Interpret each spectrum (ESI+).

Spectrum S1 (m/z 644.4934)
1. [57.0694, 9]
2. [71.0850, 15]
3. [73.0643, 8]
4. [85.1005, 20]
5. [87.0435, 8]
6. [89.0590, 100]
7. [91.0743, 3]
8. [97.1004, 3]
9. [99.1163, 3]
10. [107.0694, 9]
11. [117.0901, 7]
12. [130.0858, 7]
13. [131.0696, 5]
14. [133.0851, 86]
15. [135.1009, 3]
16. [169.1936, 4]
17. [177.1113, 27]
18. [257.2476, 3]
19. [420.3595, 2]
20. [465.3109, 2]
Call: Tentatively CCCCCCCCCCCCOCCOCCOCCOCCOCCOCCOCCOCCOCCOCCO or a related isomer (C32H66O11, [M+NH4]+). Likely class: Organooxygen compounds. (p = 0.52). Retention 611 s.
Ranked candidates for C32H66O11 [M+NH4]+: CCCCCCCCCCCCOCCOCCOCCOCCOCCOCCOCCOCCOCCOCCO, p=0.32 | something else, p=0.68
Peak assignments: 57.0694: C4H9+ | 71.0850: C5H11+ | 73.0643: C4H9O+ | 85.1005: C6H13+ | 87.0435: C4H7O2+ | 89.0590: C4H9O2+ | 107.0694: C4H11O3+ | 117.0901: C6H13O2+ | 131.0696: C6H11O3+ | 133.0851: C6H13O3+ | 177.1113: C8H17O4+

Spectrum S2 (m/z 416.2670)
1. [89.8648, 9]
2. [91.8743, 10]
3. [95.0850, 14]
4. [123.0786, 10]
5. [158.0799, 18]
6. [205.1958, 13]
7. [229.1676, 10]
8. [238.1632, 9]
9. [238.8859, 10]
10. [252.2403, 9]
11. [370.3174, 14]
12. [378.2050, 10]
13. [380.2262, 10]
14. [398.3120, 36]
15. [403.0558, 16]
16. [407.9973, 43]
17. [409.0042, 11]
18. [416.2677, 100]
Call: Ion formula probably C18H42NO7S+. Another ion of the same compound would help confirm this. Retention 626 s.

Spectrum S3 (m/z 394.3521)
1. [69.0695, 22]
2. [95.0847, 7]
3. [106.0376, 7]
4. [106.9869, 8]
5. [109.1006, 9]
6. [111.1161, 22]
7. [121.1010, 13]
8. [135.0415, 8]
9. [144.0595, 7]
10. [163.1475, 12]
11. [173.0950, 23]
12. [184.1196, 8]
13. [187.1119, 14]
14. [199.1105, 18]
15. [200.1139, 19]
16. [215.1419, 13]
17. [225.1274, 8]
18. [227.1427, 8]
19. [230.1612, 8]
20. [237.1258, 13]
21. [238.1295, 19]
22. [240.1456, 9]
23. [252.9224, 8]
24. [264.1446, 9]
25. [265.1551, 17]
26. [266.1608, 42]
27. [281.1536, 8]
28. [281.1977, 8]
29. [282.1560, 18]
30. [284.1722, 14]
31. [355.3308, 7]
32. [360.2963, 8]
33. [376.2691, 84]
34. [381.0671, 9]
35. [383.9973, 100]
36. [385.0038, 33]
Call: Low-mass fragments fit 163.1475 C12H19+, 121.1010 C9H13+, 111.1161 C8H15+, 109.1006 C8H13+, 95.0847 C7H11+, 69.0695 C5H9+. No confident formula. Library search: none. Retention 632 s.

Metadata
Source given for the study: environmental samples
Instrument: LTQ Orbitrap Elite
Sample metadata: setting: coastal pier, diel sampling; method: positive mode DDA LC-MS/MS, LTQ Orbitrap Elite; extract: PPL solid-phase extraction; material: seawater dissolved organic matter
Project: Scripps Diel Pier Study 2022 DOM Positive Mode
